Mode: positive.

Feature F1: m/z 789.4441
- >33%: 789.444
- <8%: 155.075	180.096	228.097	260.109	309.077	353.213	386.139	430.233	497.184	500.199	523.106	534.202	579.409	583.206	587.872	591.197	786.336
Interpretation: Best ion formula, uncertain: C34H70NaO18+. This ion alone may not settle the call. RT = 3.1 min

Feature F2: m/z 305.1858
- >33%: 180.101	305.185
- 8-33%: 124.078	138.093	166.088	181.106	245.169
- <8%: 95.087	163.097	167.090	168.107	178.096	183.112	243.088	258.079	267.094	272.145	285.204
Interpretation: C17H25N2O3+; most likely C17H24N2O3 as [M+H]+. No structure assigned. A better scan would help confirm this. Confidence 0.75. RT = 3.1 min.
Peak assignments: m/z 305.185 C17H25N2O3+ (precursor) | m/z 180.101 C10H14NO2+

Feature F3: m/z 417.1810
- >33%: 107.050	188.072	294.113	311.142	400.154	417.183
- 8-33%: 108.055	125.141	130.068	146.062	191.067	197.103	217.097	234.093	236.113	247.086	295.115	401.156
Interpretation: C25H25N2O4+; most likely C25H24N2O4 as [M+H]+. No structure assigned. A better scan would help confirm this. Confidence 0.91. RT = 3.2 min.
Peak assignments: m/z 417.183 C25H25N2O4+ (precursor) | m/z 400.154 C25H22NO4+ loss of NH3 | m/z 294.113 C18H16NO3+ | m/z 247.086 C16H11N2O+ | m/z 234.093 C16H12NO+ | m/z 217.097 C12H13N2O2+ | m/z 188.072 C11H10NO2+

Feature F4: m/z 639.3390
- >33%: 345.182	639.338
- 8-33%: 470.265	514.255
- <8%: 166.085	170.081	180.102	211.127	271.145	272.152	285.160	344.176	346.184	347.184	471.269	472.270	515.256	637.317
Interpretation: Best ion formula, uncertain: C34H47N4O8+. Confidence 0.66. RT = 3.3 min.
Peak assignments: m/z 639.338 C34H47N4O8+ (precursor) | m/z 514.255 C27H36N3O7+ | m/z 470.265 C26H36N3O5+ | m/z 345.182 C19H25N2O4+ | m/z 344.176 C22H22N3O+ | m/z 285.160 C17H21N2O2+ | m/z 272.152 C13H22NO5+ | m/z 271.145 C16H19N2O2+ | m/z 180.102 C10H14NO2+ | m/z 170.081 C8H12NO3+

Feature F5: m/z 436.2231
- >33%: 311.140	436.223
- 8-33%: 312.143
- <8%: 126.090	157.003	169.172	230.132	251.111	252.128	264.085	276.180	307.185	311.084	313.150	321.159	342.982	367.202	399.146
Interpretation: C25H30N3O4+; most likely C25H29N3O4 as [M+H]+. No structure assigned. Confidence 0.79. RT = 3.3 min.
Peak assignments: m/z 436.223 C25H30N3O4+ (precursor) | m/z 311.140 C18H19N2O3+

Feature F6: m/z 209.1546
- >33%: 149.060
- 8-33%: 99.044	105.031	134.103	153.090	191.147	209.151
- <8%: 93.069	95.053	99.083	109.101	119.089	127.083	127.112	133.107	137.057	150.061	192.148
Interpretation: The ion is C13H21O2+. A better scan would help confirm this. Some main peaks are unassigned, so the spectrum may be mixed. RT = 3.4 min

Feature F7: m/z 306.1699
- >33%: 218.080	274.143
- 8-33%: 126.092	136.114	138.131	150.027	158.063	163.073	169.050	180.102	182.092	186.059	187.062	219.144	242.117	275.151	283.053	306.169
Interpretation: Best ion formula, uncertain: C17H24NO4+. Confidence 0.88. RT = 3.4 min.
Peak assignments: m/z 306.169 C17H24NO4+ (precursor) | m/z 274.143 C16H20NO3+ loss of CH4O | m/z 242.117 C15H16NO2+ loss of C2H8O2 | m/z 218.080 C12H12NO3+ loss of C5H12O | m/z 180.102 C10H14NO2+ | m/z 169.050 C8H9O4+ | m/z 126.092 C7H12NO+

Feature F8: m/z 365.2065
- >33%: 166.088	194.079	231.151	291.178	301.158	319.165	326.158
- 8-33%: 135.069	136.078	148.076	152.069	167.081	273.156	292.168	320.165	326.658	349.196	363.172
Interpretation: Best ion formula, uncertain: C19H29N2O5+. A better scan would help confirm this. RT = 3.5 min

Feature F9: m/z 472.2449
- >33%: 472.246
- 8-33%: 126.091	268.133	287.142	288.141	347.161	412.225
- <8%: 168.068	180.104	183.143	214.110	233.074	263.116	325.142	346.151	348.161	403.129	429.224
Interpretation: C25H34N3O6+; most likely C25H33N3O6 as [M+H]+. No structure assigned. A better scan would help confirm this. Confidence 0.81. RT = 3.7 min.
Peak assignments: m/z 472.246 C25H34N3O6+ (precursor) | m/z 412.225 C23H30N3O4+ loss of C2H4O2 | m/z 348.161 C22H22NO3+ | m/z 347.161 C18H23N2O5+ | m/z 346.151 C18H22N2O5+• | m/z 325.142 C15H21N2O6+ | m/z 268.133 C17H18NO2+ | m/z 263.116 C14H17NO4+• | m/z 214.110 C13H14N2O+• | m/z 126.091 C7H12NO+

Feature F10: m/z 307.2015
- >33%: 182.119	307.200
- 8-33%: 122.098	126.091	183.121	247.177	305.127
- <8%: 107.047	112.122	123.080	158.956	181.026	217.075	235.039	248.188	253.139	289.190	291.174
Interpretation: Tentative formulas, best first: C17H27N2O3+ (27% of fragment height). The first would be C17H26N2O3 as [M+H]+. Assuming C17H27N2O3+: assigned ions: 182.119 C10H16NO2+, 123.080 C8H11O+, 122.098 C8H12N+. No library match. RT = 3.7 min

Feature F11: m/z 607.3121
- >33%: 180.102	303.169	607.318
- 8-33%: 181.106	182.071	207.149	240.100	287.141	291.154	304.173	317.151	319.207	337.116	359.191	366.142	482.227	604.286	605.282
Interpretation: Best ion formula, uncertain: C33H43N4O7+. Class: Tetrapyrroles and derivatives. Confidence 0.59. RT = 3.7 min.
Ranked candidates for C33H42N4O7 [M+H]+: C=CC1=C(C)C(Cc2[nH]c(Cc3[nH]c(C=C4NC(=O)C(C)C4CC)c(C)c3CCC(=O)O)c(CCC(=O)O)c2C)N2OC12O 5% | CCC1C(=Cc2[nH]c(Cc3[nH]c(CC4NC(=O)C(C=CO)=C4C)c(C)c3CCC(=O)O)c(CCC(=O)O)c2C)NC(=O)C1C 3% | CC=C1C(=O)NC(Cc2[nH]c(Cc3[nH]c(C=C4NC(=O)C(C)C4CC)c(C)c3CCC(=O)O)c(CCC(=O)O)c2C)C1=CO 3% | not listed 89%
Peak assignments: m/z 607.318 C33H43N4O7+ (precursor) | m/z 366.142 C17H22N2O7+• | m/z 337.116 C14H17N4O6+ | m/z 319.207 C23H27O+ | m/z 317.151 C17H21N2O4+ | m/z 287.141 C16H19N2O3+ | m/z 207.149 C12H19N2O+ | m/z 182.071 C11H8N3+ | m/z 180.102 C10H14NO2+

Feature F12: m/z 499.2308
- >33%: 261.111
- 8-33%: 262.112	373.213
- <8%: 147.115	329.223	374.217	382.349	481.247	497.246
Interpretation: The ion is C26H36NaO8+. A better scan would help confirm this. Confidence 0.91. RT = 3.8 min.
Peak assignments: m/z 373.213 C24H30NaO2+ | m/z 261.111 C13H18NaO4+

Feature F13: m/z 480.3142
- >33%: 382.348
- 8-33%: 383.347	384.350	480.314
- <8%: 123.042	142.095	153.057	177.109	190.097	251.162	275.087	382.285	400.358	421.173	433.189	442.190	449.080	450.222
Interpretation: Best ion formula, uncertain: C27H46NO4S+. A better scan would help confirm this. Confidence 0.76. RT = 3.8 min.
Peak assignments: m/z 480.314 C27H46NO4S+ (precursor) | m/z 400.358 C27H46NO+ loss of SO3 | m/z 382.348 C27H44N+ loss of H2O4S

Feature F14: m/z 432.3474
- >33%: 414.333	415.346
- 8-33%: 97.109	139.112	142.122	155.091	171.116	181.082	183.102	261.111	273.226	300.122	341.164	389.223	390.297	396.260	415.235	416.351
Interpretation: The ion is C27H46NO3+. RT = 3.9 min

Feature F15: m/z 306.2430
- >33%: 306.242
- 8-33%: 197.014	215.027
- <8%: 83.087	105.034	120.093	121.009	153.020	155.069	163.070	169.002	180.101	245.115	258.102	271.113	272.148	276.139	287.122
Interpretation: Best ion formula, uncertain: C19H32NO2+. RT = 4.0 min

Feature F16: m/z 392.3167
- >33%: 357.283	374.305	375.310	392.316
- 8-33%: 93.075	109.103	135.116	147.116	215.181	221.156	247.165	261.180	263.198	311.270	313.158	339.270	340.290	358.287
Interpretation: The ion is C24H42NO3+. RT = 4.2 min

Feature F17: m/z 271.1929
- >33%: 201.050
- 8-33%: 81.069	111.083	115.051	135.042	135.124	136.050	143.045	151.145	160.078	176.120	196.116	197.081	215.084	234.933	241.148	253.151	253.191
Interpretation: By mass alone: 81.069 C6H9+. Formula: undetermined. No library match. RT = 4.4 min

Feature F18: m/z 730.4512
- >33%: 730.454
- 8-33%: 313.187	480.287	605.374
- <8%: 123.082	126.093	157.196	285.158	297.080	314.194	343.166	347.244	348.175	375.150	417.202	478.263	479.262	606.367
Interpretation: By mass alone: 157.196 C11H25+, 126.093 C7H12NO+. Formula: undetermined. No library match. RT = 4.4 min

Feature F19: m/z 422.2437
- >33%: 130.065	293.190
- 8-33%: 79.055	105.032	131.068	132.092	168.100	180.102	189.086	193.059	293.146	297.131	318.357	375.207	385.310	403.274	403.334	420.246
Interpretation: Best ion formula, uncertain: C25H32N3O3+. RT = 4.4 min

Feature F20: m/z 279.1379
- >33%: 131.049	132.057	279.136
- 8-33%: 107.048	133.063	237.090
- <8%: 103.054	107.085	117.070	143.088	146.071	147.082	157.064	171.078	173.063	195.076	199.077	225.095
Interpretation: By mass alone: 146.071 C8H8N3+, 117.070 C9H9+, 107.085 C8H11+, 103.054 C8H7+. Formula: undetermined. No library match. RT = 4.5 min

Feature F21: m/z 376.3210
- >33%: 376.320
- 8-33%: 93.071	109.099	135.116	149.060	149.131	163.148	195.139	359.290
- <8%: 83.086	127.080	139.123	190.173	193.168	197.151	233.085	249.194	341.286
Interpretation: Best ion formula, uncertain: C24H42NO2+. RT = 4.6 min

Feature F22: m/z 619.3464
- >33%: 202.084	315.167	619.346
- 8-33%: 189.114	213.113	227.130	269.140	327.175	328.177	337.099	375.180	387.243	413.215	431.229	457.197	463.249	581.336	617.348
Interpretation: [M+Na]+ of C33H48N4O6, probably Stercobilinogen, CCC1C(=O)NC(Cc2[nH]c(Cc3[nH]c(CC4NC(=O)C(C)C4CC)c(C)c3CCC(=O)O)c(CCC(=O)O)c2C)C1C. A better scan would help confirm this. Confidence 0.72. RT = 4.7 min.
Ranked candidates for C33H48N4O6 [M+Na]+: Stercobilinogen, CCC1C(=O)NC(Cc2[nH]c(Cc3[nH]c(CC4NC(=O)C(C)C4CC)c(C)c3CCC(=O)O)c(CCC(=O)O)c2C)C1C 72% | not listed 28%
Peak assignments: m/z 619.346 C33H48N4NaO6+ (precursor) | m/z 581.336 C32H45N4O6+ loss of CH3Na | m/z 413.215 C20H30N4NaO4+ | m/z 328.177 C16H26NO6+ | m/z 327.175 C24H23O+ | m/z 315.167 C13H23N4O5+ | m/z 227.130 C13H15N4+ | m/z 189.114 C10H13N4+

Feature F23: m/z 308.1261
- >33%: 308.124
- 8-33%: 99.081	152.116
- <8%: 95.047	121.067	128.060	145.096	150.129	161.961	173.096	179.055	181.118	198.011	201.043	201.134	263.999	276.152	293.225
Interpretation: The ion is C17H19NNaO3+. This ion alone may not settle the call. RT = 4.8 min

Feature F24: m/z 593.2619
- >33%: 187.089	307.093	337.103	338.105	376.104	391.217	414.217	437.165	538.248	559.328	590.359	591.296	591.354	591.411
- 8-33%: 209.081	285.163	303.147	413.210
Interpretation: The ion is C34H38N2NaO6+. A better scan would help confirm this. Confidence 0.94. RT = 4.8 min.
Ranked candidates for C17H19NO3 [2M+Na]+: Piperine, O=C(C=CC=Cc1ccc2c(c1)OCO2)N1CCCCC1 30% | not listed 70%
Peak assignments: m/z 437.165 C31H21N2O+ | m/z 376.104 C19H17N2NaO5+• | m/z 303.147 C18H20N2NaO+ | m/z 209.081 C11H13O4+

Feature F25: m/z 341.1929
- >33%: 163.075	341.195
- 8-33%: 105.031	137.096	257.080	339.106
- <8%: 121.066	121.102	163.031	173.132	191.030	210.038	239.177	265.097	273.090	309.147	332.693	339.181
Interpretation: By mass alone: 173.132 C13H17+, 121.102 C9H13+, 121.066 C8H9O+. Formula: undetermined. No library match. RT = 5.0 min

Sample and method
Organism or sample type: Homo sapiens
Mass spectrometer: maXis
Study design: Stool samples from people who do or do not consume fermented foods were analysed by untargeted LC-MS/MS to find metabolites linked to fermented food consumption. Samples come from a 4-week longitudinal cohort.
Material: feces
Title: Danone fermentation study
Keywords: fecal, fermentation, fermented foods
